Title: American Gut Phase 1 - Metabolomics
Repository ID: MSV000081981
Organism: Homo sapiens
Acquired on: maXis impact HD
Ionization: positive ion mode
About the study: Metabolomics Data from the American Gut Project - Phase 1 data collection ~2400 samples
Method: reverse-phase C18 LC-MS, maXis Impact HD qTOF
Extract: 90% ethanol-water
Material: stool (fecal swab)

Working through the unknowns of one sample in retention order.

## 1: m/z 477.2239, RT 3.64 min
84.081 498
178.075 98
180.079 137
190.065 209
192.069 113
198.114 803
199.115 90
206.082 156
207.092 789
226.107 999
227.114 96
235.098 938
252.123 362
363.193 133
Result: C25H29N6O4+; most likely C25H28N6O4 as [M+H]+. No structure assigned.
Annotated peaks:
- 235.098: C14H11N4+
- 227.114: C9H15N4O3+
- 226.107: C11H16NO4+
- 207.092: C14H11N2+
- 206.082: C11H12NO3+
- 198.114: C13H14N2+•
- 190.065: C14H8N+
- 84.081: C5H10N+
Chance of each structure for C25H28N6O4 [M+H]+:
- O=C(O)CCCC(=O)NC1(C(=O)NCc2ccc(-c3ccccc3-c3nn[nH]n3)cc2)CCCC1 (in silico): 0.13
- something else: 0.87

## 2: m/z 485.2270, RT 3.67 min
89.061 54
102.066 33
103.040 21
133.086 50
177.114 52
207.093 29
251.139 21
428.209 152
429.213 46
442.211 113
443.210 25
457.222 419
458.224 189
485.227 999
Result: Best ion formula, uncertain: C25H30N6NaO3+. A better scan would help confirm this.

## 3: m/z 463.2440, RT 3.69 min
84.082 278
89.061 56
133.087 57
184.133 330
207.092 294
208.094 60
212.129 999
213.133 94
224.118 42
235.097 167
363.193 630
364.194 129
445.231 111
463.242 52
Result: C25H31N6O3+; most likely C25H30N6O3 as [M+H]+. No structure assigned.
Annotated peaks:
- 463.242: C25H31N6O3+ precursor
- 445.231: C25H29N6O2+ (H2O lost)
- 235.097: C14H11N4+
- 224.118: C14H14N3+
- 212.129: C11H18NO3+
- 207.092: C14H11N2+
- 184.133: C10H18NO2+

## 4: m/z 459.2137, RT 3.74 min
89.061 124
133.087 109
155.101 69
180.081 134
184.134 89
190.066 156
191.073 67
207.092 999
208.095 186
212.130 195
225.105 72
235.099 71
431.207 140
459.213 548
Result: C25H27N6O3+; most likely C25H26N6O3 as [M+H]+. No structure assigned. Likely class: Benzene and substituted derivatives.
Annotated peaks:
- 459.213: C25H27N6O3+ precursor
- 212.130: C14H16N2+•
- 207.092: C14H11N2+
- 190.066: C14H8N+
- 184.134: C10H18NO2+
- 180.081: C13H10N+
Chance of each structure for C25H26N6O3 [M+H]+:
- CCCCc1nc(C)c(CC(=O)O)c(=O)n1Cc1ccc(-c2ccccc2-c2nn[nH]n2)cc1: 0.30
- CC(=O)CCC1=NC2(CCC(O)C2)C(=O)N1Cc1ccc(-c2ccccc2-c2nn[nH]n2)cc1: 0.24
- something else: 0.46

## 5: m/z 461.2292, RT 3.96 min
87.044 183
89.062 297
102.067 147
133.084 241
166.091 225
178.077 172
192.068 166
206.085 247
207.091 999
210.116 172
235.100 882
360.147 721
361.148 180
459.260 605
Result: Best ion formula, uncertain: C25H29N6O3+.
Annotated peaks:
- 360.147: C22H20N2O3+•
- 235.100: C16H13NO+•
- 207.091: C14H11N2+
- 192.068: C13H8N2+•
- 178.077: C14H10+•
- 87.044: C4H7O2+
Chance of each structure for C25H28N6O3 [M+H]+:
- CCCc1nc(C(C)(C)O)c(C(=O)OC)n1Cc1ccc(-c2ccccc2-c2nn[nH]n2)cc1: 0.31
- something else: 0.69

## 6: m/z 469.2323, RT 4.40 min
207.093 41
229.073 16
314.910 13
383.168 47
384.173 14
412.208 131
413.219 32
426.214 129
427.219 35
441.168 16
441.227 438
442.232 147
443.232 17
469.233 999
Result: Composition C25H30N6NaO2+; not identified further.

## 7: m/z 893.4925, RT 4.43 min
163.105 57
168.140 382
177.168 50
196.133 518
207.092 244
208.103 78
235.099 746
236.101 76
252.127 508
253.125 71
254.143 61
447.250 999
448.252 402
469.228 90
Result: Tentatively CCCCC(=O)NC1(C(=O)NCc2ccc(-c3ccccc3-c3nn[nH]n3)cc2)CCCC1 (C25H30N6O2, [2M+H]+). Another ion of the same compound would help confirm this.
Annotated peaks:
- 235.099: C16H13NO+•
- 208.103: C5H14N5O4+
- 207.092: C14H11N2+
- 196.133: C11H18NO2+

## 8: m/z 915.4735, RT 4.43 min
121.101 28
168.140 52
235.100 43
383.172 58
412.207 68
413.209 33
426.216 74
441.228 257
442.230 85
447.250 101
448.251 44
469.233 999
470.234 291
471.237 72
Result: Tentatively CCCCC(=O)NC1(C(=O)NCc2ccc(-c3ccccc3-c3nn[nH]n3)cc2)CCCC1 (C25H30N6O2, [2M+Na]+). Another ion of the same compound would help confirm this.

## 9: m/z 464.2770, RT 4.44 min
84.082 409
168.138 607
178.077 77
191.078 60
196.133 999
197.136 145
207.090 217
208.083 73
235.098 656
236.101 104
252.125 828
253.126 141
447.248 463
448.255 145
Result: [M+NH4]+ of C25H30N6O2, probably CCCCC(=O)NC1(C(=O)NCc2ccc(-c3ccccc3-c3nn[nH]n3)cc2)CCCC1. Likely class: Benzene and substituted derivatives.
Annotated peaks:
- 448.255: C25H32N6O2+•
- 447.248: C25H31N6O2+ (NH3 lost)
- 235.098: C14H11N4+ (piece *Cc1ccc(-c2ccccc2-c2nn[nH]n2)cc1)
- 208.083: C8H10N5O2+
- 207.090: C14H11N2+
- 196.133: C11H18NO2+ (piece *C(=O)C1(NC(=O)CCCC)CCCC1)
- 168.138: C10H18NO+ (piece *C1(NC(=O)CCCC)CCCC1)
Chance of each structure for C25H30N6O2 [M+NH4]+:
- CCCCC(=O)NC1(C(=O)NCc2ccc(-c3ccccc3-c3nn[nH]n3)cc2)CCCC1: 0.72
- something else: 0.28

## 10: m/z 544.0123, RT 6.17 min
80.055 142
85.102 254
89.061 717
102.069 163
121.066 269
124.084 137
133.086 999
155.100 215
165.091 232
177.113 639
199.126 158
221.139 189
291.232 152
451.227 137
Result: Low-mass fragments fit 121.066 C8H9O+.

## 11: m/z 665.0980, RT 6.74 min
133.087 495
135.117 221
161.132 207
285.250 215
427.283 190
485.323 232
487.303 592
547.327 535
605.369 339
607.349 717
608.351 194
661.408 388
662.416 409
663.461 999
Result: Low-mass fragments fit 161.132 C12H17+, 135.117 C10H15+.

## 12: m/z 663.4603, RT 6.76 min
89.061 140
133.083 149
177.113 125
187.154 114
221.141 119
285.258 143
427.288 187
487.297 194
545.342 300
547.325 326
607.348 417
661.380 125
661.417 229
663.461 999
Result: Best ion formula, uncertain: C40H64NaO6+. A better scan would help confirm this. Some main peaks are unassigned, so the spectrum may be mixed.
